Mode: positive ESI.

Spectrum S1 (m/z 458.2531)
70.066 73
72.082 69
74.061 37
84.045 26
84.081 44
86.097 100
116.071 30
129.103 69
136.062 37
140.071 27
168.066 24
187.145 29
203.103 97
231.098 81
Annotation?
By mass alone: 116.071 C5H10NO2+, 86.097 C5H12N+, 84.081 C5H10N+, 84.045 C4H6NO+, 74.061 C3H8NO+, 72.082 C4H10N+, 70.066 C4H8N+. Often a marker: 86.097 (leucine or isoleucine immonium), 84.081 (lysine or pipecolate immonium), 84.045 (glutamate or glutamine fragment); isomers are possible. It comes off at 7.6 min.

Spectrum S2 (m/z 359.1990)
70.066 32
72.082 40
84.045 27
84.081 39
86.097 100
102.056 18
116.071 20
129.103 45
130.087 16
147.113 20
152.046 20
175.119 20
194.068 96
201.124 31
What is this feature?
By mass alone: 152.046 C6H6N3O2+, 147.113 C6H15N2O2+, 116.071 C5H10NO2+, 102.056 C4H8NO2+, 86.097 C5H12N+, 84.081 C5H10N+, 84.045 C4H6NO+, 72.082 C4H10N+, 70.066 C4H8N+. Often a marker: 86.097 (leucine or isoleucine immonium), 84.081 (lysine or pipecolate immonium), 84.045 (glutamate or glutamine fragment); isomers are possible. It comes off at 7.6 min.

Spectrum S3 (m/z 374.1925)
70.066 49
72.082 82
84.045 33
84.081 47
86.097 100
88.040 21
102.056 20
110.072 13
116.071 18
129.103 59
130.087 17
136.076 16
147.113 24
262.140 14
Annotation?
Candidate ion formulas, none certain: C16H28N3O7+ (97% of fragment height). Top candidate: [M+H]+ of C16H27N3O7. Assuming C16H28N3O7+: fragment formulas: 262.140 C10H20N3O5+, 147.113 C6H15N2O2+, 136.076 C8H10NO+, 130.087 C6H12NO2+, 129.103 C6H13N2O+, 116.071 C5H10NO2+, 110.072 C5H8N3+, 102.056 C4H8NO2+, 88.040 C3H6NO2+, 86.097 C5H12N+, 84.081 C5H10N+, 84.045 C4H6NO+, 72.082 C4H10N+, 70.066 C4H8N+. It comes off at 7.6 min.

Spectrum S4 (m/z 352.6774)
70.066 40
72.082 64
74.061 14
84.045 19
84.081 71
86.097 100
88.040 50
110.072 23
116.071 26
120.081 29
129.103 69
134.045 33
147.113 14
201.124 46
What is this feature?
By mass alone: 147.113 C6H15N2O2+, 120.081 C8H10N+, 116.071 C5H10NO2+, 110.072 C5H8N3+, 88.040 C3H6NO2+, 86.097 C5H12N+, 84.081 C5H10N+, 84.045 C4H6NO+, 74.061 C3H8NO+, 72.082 C4H10N+, 70.066 C4H8N+. Often a marker: 120.081 (phenylalanine immonium), 110.072 (histidine immonium), 86.097 (leucine or isoleucine immonium); isomers are possible. It comes off at 7.6 min.

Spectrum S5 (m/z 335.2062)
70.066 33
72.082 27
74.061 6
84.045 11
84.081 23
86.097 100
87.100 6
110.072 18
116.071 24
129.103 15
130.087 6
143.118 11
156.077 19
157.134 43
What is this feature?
By mass alone: 156.077 C6H10N3O2+, 116.071 C5H10NO2+, 110.072 C5H8N3+, 86.097 C5H12N+, 84.081 C5H10N+, 84.045 C4H6NO+, 74.061 C3H8NO+, 72.082 C4H10N+, 70.066 C4H8N+. Often a marker: 110.072 (histidine immonium), 86.097 (leucine or isoleucine immonium), 84.081 (lysine or pipecolate immonium); isomers are possible. It comes off at 7.7 min.

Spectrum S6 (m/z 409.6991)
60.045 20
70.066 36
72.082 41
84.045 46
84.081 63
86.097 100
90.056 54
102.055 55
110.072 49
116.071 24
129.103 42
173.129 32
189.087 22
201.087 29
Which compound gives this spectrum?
By mass alone: 116.071 C5H10NO2+, 110.072 C5H8N3+, 102.055 C4H8NO2+, 90.056 C3H8NO2+, 86.097 C5H12N+, 84.081 C5H10N+, 84.045 C4H6NO+, 72.082 C4H10N+, 70.066 C4H8N+, 60.045 C2H6NO+. Often a marker: 110.072 (histidine immonium), 86.097 (leucine or isoleucine immonium), 84.081 (lysine or pipecolate immonium); isomers are possible. It comes off at 7.7 min.

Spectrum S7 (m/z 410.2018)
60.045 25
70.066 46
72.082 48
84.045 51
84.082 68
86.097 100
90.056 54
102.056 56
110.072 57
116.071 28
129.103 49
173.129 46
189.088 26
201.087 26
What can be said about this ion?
Precursor loses C12H20O10 to 86.097. By mass alone: 116.071 C5H10NO2+, 110.072 C5H8N3+, 102.056 C4H8NO2+, 90.056 C3H8NO2+, 86.097 C5H12N+, 84.082 C5H10N+, 84.045 C4H6NO+, 72.082 C4H10N+, 70.066 C4H8N+, 60.045 C2H6NO+. Often a marker: 110.072 (histidine immonium), 86.097 (leucine or isoleucine immonium), 84.082 (lysine or pipecolate immonium); isomers are possible. It comes off at 7.7 min.

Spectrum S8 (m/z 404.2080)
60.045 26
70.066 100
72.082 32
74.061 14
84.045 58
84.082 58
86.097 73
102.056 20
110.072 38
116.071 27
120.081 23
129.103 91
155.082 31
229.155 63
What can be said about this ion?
By mass alone: 120.081 C8H10N+, 116.071 C5H10NO2+, 110.072 C5H8N3+, 102.056 C4H8NO2+, 86.097 C5H12N+, 84.082 C5H10N+, 84.045 C4H6NO+, 74.061 C3H8NO+, 72.082 C4H10N+, 70.066 C4H8N+, 60.045 C2H6NO+. Often a marker: 120.081 (phenylalanine immonium), 110.072 (histidine immonium), 86.097 (leucine or isoleucine immonium); isomers are possible. Candidate ion formulas, none certain: C23H26N5O2+ (98% of fragment height). It comes off at 7.7 min.

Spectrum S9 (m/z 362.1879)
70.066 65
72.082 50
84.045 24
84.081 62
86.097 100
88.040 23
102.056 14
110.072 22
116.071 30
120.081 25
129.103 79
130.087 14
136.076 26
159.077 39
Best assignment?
By mass alone: 159.077 C6H11N2O3+, 120.081 C8H10N+, 116.071 C5H10NO2+, 110.072 C5H8N3+, 102.056 C4H8NO2+, 88.040 C3H6NO2+, 86.097 C5H12N+, 84.081 C5H10N+, 84.045 C4H6NO+, 72.082 C4H10N+, 70.066 C4H8N+. Often a marker: 120.081 (phenylalanine immonium), 110.072 (histidine immonium), 86.097 (leucine or isoleucine immonium); isomers are possible. It comes off at 7.8 min.

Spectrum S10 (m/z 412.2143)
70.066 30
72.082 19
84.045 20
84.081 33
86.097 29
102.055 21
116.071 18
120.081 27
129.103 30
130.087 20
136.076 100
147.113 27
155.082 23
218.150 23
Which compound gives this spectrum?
By mass alone: 147.113 C6H15N2O2+, 120.081 C8H10N+, 116.071 C5H10NO2+, 102.055 C4H8NO2+, 86.097 C5H12N+, 84.081 C5H10N+, 84.045 C4H6NO+, 72.082 C4H10N+, 70.066 C4H8N+. Often a marker: 120.081 (phenylalanine immonium), 86.097 (leucine or isoleucine immonium), 84.081 (lysine or pipecolate immonium); isomers are possible. It comes off at 7.8 min.

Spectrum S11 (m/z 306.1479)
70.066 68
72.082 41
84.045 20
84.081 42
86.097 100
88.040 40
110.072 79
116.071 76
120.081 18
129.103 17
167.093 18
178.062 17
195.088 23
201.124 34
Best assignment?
By mass alone: 120.081 C8H10N+, 116.071 C5H10NO2+, 110.072 C5H8N3+, 88.040 C3H6NO2+, 86.097 C5H12N+, 84.081 C5H10N+, 84.045 C4H6NO+, 72.082 C4H10N+, 70.066 C4H8N+. Often a marker: 120.081 (phenylalanine immonium), 110.072 (histidine immonium), 86.097 (leucine or isoleucine immonium); isomers are possible. It comes off at 7.8 min.

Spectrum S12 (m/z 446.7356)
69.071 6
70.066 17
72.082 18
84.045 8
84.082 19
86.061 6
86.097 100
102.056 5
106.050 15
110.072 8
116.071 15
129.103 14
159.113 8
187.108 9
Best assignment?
By mass alone: 116.071 C5H10NO2+, 110.072 C5H8N3+, 106.050 C3H8NO3+, 102.056 C4H8NO2+, 86.097 C5H12N+, 86.061 C4H8NO+, 84.082 C5H10N+, 84.045 C4H6NO+, 72.082 C4H10N+, 70.066 C4H8N+, 69.071 C5H9+. Often a marker: 86.097 (leucine or isoleucine immonium), 84.082 (lysine or pipecolate immonium), 70.066 (proline immonium); isomers are possible. It comes off at 7.9 min.

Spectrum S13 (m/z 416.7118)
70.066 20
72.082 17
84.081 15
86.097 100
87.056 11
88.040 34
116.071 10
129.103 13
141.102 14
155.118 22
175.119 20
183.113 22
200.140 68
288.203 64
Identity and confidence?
By mass alone: 116.071 C5H10NO2+, 88.040 C3H6NO2+, 87.056 C3H7N2O+, 86.097 C5H12N+, 84.081 C5H10N+, 72.082 C4H10N+, 70.066 C4H8N+. Often a marker: 86.097 (leucine or isoleucine immonium), 70.066 (proline immonium); isomers are possible. It comes off at 7.9 min.

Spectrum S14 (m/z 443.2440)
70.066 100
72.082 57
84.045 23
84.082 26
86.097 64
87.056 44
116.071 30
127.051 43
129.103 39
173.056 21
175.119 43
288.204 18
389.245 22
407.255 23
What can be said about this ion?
By mass alone: 173.056 C6H9N2O4+, 127.051 C5H7N2O2+, 116.071 C5H10NO2+, 87.056 C3H7N2O+, 86.097 C5H12N+, 84.082 C5H10N+, 84.045 C4H6NO+, 72.082 C4H10N+, 70.066 C4H8N+. Often a marker: 86.097 (leucine or isoleucine immonium), 84.082 (lysine or pipecolate immonium), 84.045 (glutamate or glutamine fragment); isomers are possible. It comes off at 7.9 min.

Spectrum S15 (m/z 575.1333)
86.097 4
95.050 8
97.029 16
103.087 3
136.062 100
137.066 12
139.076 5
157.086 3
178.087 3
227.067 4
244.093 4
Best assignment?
By mass alone: 97.029 C5H5O2+, 95.050 C6H7O+. It comes off at 7.9 min.

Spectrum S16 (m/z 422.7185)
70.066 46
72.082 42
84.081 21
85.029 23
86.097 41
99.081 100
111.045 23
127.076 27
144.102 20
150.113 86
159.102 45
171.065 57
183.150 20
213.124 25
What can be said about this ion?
By mass alone: 150.113 C6H16NO3+, 111.045 C6H7O2+, 99.081 C6H11O+, 86.097 C5H12N+, 85.029 C4H5O2+, 84.081 C5H10N+, 72.082 C4H10N+, 70.066 C4H8N+. Often a marker: 86.097 (leucine or isoleucine immonium), 84.081 (lysine or pipecolate immonium), 70.066 (proline immonium); isomers are possible. It comes off at 8.0 min.

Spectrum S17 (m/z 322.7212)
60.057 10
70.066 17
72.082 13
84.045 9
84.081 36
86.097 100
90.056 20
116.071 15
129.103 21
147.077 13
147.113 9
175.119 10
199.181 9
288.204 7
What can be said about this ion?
By mass alone: 116.071 C5H10NO2+, 90.056 C3H8NO2+, 86.097 C5H12N+, 84.081 C5H10N+, 84.045 C4H6NO+, 72.082 C4H10N+, 70.066 C4H8N+. Often a marker: 86.097 (leucine or isoleucine immonium), 84.081 (lysine or pipecolate immonium), 70.066 (proline immonium); isomers are possible. It comes off at 8.0 min.

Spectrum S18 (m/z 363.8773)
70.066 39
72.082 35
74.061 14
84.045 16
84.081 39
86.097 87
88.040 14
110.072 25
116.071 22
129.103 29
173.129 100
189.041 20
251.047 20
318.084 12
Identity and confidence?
By mass alone: 116.071 C5H10NO2+, 110.072 C5H8N3+, 88.040 C3H6NO2+, 86.097 C5H12N+, 84.081 C5H10N+, 84.045 C4H6NO+, 74.061 C3H8NO+, 72.082 C4H10N+, 70.066 C4H8N+. Often a marker: 110.072 (histidine immonium), 86.097 (leucine or isoleucine immonium), 84.081 (lysine or pipecolate immonium); isomers are possible. It comes off at 8.0 min.

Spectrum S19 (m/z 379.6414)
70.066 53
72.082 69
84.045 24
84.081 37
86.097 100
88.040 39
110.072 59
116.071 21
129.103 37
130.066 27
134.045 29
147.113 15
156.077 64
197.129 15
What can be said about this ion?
By mass alone: 156.077 C6H10N3O2+, 147.113 C6H15N2O2+, 130.066 C9H8N+, 116.071 C5H10NO2+, 110.072 C5H8N3+, 88.040 C3H6NO2+, 86.097 C5H12N+, 84.081 C5H10N+, 84.045 C4H6NO+, 72.082 C4H10N+, 70.066 C4H8N+. Often a marker: 130.066 (indole methylene), 110.072 (histidine immonium), 86.097 (leucine or isoleucine immonium); isomers are possible. It comes off at 8.0 min.

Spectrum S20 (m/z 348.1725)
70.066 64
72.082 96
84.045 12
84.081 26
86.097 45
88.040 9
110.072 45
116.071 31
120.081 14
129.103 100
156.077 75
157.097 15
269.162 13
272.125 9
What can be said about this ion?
By mass alone: 156.077 C6H10N3O2+, 120.081 C8H10N+, 116.071 C5H10NO2+, 110.072 C5H8N3+, 88.040 C3H6NO2+, 86.097 C5H12N+, 84.081 C5H10N+, 84.045 C4H6NO+, 72.082 C4H10N+, 70.066 C4H8N+. Often a marker: 110.072 (histidine immonium), 86.097 (leucine or isoleucine immonium), 84.081 (lysine or pipecolate immonium); isomers are possible. It comes off at 8.1 min.

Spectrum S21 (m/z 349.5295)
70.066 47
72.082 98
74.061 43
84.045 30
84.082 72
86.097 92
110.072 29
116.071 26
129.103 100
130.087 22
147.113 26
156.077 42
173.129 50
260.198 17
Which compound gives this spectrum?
By mass alone: 147.113 C6H15N2O2+, 116.071 C5H10NO2+, 110.072 C5H8N3+, 86.097 C5H12N+, 84.082 C5H10N+, 84.045 C4H6NO+, 74.061 C3H8NO+, 72.082 C4H10N+, 70.066 C4H8N+. Often a marker: 110.072 (histidine immonium), 86.097 (leucine or isoleucine immonium), 84.082 (lysine or pipecolate immonium); isomers are possible. It comes off at 8.1 min.

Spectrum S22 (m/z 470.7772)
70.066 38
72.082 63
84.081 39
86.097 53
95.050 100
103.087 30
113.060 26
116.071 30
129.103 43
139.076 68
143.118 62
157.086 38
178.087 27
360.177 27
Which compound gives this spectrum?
By mass alone: 116.071 C5H10NO2+, 113.060 C6H9O2+, 103.087 C4H11N2O+, 95.050 C6H7O+, 86.097 C5H12N+, 84.081 C5H10N+, 72.082 C4H10N+, 70.066 C4H8N+. Often a marker: 86.097 (leucine or isoleucine immonium), 84.081 (lysine or pipecolate immonium), 70.066 (proline immonium); isomers are possible. It comes off at 8.2 min.

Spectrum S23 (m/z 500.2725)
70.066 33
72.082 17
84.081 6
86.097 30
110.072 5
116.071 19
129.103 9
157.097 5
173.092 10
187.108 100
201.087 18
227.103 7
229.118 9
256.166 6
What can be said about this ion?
Best ion formula, uncertain: C22H38N5O8+. The call may need more than this one scan. (p = 0.68). It comes off at 8.2 min.
Fragment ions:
- m/z 256.166 C12H22N3O3+
- m/z 227.103 C10H15N2O4+
- m/z 201.087 C8H13N2O4+
- m/z 187.108 C8H15N2O3+
- m/z 173.092 C7H13N2O3+
- m/z 157.097 C7H13N2O2+
- m/z 129.103 C6H13N2O+
- m/z 116.071 C5H10NO2+
- m/z 110.072 C5H8N3+
- m/z 86.097 C5H12N+
- m/z 84.081 C5H10N+
- m/z 72.082 C4H10N+
- m/z 70.066 C4H8N+

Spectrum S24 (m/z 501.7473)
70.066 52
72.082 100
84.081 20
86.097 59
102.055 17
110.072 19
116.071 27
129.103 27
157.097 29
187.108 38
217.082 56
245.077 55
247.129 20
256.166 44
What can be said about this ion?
By mass alone: 116.071 C5H10NO2+, 110.072 C5H8N3+, 102.055 C4H8NO2+, 86.097 C5H12N+, 84.081 C5H10N+, 72.082 C4H10N+, 70.066 C4H8N+. Often a marker: 110.072 (histidine immonium), 86.097 (leucine or isoleucine immonium), 84.081 (lysine or pipecolate immonium); isomers are possible. It comes off at 8.2 min.

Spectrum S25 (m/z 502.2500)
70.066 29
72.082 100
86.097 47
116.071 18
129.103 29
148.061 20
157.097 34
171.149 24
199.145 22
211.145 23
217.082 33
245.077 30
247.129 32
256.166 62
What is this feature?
Best ion formula, uncertain: C21H36N5O9+. A better scan would help confirm this. (p = 0.50). It comes off at 8.2 min.
Fragment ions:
- m/z 256.166 C12H22N3O3+
- m/z 247.129 C10H19N2O5+
- m/z 245.077 C9H13N2O6+
- m/z 217.082 C8H13N2O5+
- m/z 211.145 C11H19N2O2+
- m/z 199.145 C10H19N2O2+
- m/z 171.149 C9H19N2O+
- m/z 157.097 C7H13N2O2+
- m/z 148.061 C5H10NO4+
- m/z 129.103 C6H13N2O+
- m/z 116.071 C5H10NO2+
- m/z 86.097 C5H12N+
- m/z 72.082 C4H10N+
- m/z 70.066 C4H8N+

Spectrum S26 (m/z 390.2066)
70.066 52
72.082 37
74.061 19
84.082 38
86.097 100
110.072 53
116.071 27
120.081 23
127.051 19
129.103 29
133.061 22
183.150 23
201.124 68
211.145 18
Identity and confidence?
By mass alone: 127.051 C5H7N2O2+, 120.081 C8H10N+, 116.071 C5H10NO2+, 110.072 C5H8N3+, 86.097 C5H12N+, 84.082 C5H10N+, 74.061 C3H8NO+, 72.082 C4H10N+, 70.066 C4H8N+. Often a marker: 120.081 (phenylalanine immonium), 110.072 (histidine immonium), 86.097 (leucine or isoleucine immonium); isomers are possible. Candidate ion formulas, none certain: C17H32N3O5S+ (93% of fragment height). It comes off at 8.2 min.

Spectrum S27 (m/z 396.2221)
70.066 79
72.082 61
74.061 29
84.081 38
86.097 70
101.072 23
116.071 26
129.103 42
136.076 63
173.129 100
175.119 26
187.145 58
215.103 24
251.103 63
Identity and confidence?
By mass alone: 116.071 C5H10NO2+, 101.072 C4H9N2O+, 86.097 C5H12N+, 84.081 C5H10N+, 74.061 C3H8NO+, 72.082 C4H10N+, 70.066 C4H8N+. Often a marker: 86.097 (leucine or isoleucine immonium), 84.081 (lysine or pipecolate immonium), 70.066 (proline immonium); isomers are possible. It comes off at 8.2 min.

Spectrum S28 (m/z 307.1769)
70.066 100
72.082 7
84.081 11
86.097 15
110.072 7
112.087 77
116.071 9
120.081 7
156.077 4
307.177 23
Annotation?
By mass alone: 120.081 C8H10N+, 116.071 C5H10NO2+, 112.087 C5H10N3+, 110.072 C5H8N3+, 86.097 C5H12N+, 84.081 C5H10N+, 72.082 C4H10N+, 70.066 C4H8N+. Often a marker: 70.066 (proline immonium); isomers are possible. Candidate ion formulas, none certain: C15H23N4O3+ (96% of fragment height). It comes off at 8.2 min.

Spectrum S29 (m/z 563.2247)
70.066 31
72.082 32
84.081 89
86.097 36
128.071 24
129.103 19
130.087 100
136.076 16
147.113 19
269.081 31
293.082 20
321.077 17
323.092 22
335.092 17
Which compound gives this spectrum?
Best ion formula, uncertain: C27H35N2O11+. (p = 0.72). It comes off at 8.2 min.
Fragment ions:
- m/z 323.092 C19H15O5+
- m/z 293.082 C18H13O4+
- m/z 269.081 C16H13O4+
- m/z 147.113 C6H15N2O2+
- m/z 136.076 C8H10NO+
- m/z 130.087 C6H12NO2+
- m/z 129.103 C6H13N2O+
- m/z 128.071 C6H10NO2+
- m/z 86.097 C5H12N+
- m/z 84.081 C5H10N+
- m/z 72.082 C4H10N+
- m/z 70.066 C4H8N+

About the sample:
Source: Mus musculus
Mass spectrometer: Q-Exactive
Study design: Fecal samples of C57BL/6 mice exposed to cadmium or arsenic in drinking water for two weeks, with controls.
Time: 2 weeks exposure
Strain: C57BL/6
Method: nanoLC Q-Exactive positive DDA
Material: feces
Medium: drinking water
Title: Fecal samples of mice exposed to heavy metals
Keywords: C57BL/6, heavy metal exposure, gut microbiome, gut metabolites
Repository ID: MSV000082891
